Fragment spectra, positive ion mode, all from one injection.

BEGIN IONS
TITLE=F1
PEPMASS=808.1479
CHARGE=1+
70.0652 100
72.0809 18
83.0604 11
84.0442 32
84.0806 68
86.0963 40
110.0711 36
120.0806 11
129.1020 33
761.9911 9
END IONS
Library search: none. No confident formula. By mass alone: 129.1020 C6H13N2O+, 120.0806 C8H10N+, 110.0711 C5H8N3+, 86.0963 C5H12N+, 84.0806 C5H10N+, 84.0442 C4H6NO+, 83.0604 C4H7N2+, 72.0809 C4H10N+, 70.0652 C4H8N+. Observed at 376 s.

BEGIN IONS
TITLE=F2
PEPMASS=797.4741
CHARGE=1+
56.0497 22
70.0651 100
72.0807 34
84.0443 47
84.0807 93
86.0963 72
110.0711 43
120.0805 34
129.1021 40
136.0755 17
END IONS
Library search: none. No confident formula. By mass alone: 136.0755 C8H10NO+, 129.1021 C6H13N2O+, 120.0805 C8H10N+, 110.0711 C5H8N3+, 86.0963 C5H12N+, 84.0807 C5H10N+, 84.0443 C4H6NO+, 72.0807 C4H10N+, 70.0651 C4H8N+, 56.0497 C3H6N+. Observed at 366 s.

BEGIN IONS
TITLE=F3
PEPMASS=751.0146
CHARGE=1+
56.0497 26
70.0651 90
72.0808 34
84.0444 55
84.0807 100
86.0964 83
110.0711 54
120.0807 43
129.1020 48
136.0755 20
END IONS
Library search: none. No confident formula. By mass alone: 136.0755 C8H10NO+, 129.1020 C6H13N2O+, 120.0807 C8H10N+, 110.0711 C5H8N3+, 86.0964 C5H12N+, 84.0807 C5H10N+, 84.0444 C4H6NO+, 72.0808 C4H10N+, 70.0651 C4H8N+, 56.0497 C3H6N+. Observed at 364 s.

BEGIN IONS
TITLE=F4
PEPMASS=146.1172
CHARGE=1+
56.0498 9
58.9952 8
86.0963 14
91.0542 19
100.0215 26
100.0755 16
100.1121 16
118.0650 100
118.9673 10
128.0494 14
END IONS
The ion is C7H16NO2+. Observed at 439 s.

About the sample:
Mass spectrometer: Q Exactive
This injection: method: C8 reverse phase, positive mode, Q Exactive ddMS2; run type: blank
Dataset: Mice GIMap Small-Intestine Positive
MassIVE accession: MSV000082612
